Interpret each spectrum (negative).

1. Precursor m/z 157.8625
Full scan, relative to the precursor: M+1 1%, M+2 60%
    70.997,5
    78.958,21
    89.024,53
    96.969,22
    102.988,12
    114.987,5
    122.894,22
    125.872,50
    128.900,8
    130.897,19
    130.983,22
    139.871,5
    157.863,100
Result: Reads as inorganic or metal-containing ion. (p = 0.80). RT 1.2 min. CE 30.

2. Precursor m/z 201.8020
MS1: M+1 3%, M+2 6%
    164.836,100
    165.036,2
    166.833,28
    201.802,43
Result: Reads as inorganic or metal-containing ion. (p = 0.80). RT 1.2 min. CE 30.

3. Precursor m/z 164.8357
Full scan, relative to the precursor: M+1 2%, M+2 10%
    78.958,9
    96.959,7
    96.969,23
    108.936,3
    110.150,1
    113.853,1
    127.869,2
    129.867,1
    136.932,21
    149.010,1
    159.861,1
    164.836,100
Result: Reads as inorganic or metal-containing ion. (p = 0.80). RT 1.2 min. CE 30.

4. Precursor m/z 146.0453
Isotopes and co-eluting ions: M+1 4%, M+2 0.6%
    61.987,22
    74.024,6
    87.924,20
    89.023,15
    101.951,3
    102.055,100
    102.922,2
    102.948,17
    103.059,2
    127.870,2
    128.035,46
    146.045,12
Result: Composition C5H8NO4-; not identified further. Class: Carboxylic acids and derivatives. This scan alone may not settle the call. (p = 0.94). RT 1.2 min. CE 30.
Peak formulas, by exact mass: 74.024 = C2H4NO2- (C3H4O2 lost); 89.023 = C3H5O3- (C2H3NO lost); 102.055 = C4H8NO2- (CO2 lost); 128.035 = C5H6NO3- (H2O lost); 146.045 = C5H8NO4- (precursor)

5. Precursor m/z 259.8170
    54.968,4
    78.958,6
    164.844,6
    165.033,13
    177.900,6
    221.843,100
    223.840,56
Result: Reads as inorganic or metal-containing ion. (p = 0.65). RT 1.2 min. CE 30.

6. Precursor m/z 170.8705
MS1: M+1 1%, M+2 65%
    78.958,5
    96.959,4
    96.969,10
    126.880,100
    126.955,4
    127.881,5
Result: Reads as inorganic or metal-containing ion. (p = 0.80). RT 1.2 min. CE 30.

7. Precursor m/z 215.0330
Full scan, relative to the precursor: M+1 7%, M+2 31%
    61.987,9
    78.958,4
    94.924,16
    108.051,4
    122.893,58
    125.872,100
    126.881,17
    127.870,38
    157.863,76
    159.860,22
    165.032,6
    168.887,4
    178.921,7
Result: Reads as inorganic or metal-containing ion. (p = 0.80). RT 1.2 min. CE 30.

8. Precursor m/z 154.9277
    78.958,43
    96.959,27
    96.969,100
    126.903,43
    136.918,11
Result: Reads as inorganic or metal-containing ion. (p = 0.80). RT 1.2 min. CE 30.

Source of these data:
Source: Homo sapiens
Mass spectrometer: Thermo Q Exactive Orbitrap
Sample: treatment: normoxia (control); time: 24 h; method: negative mode, reversed phase; strain: T24 bladder cancer cell line; material: cultured cells; chromatography: Reversed phase; Acquity UPLC HSS T3 (150 x 2.1mm,1.8um)
Study: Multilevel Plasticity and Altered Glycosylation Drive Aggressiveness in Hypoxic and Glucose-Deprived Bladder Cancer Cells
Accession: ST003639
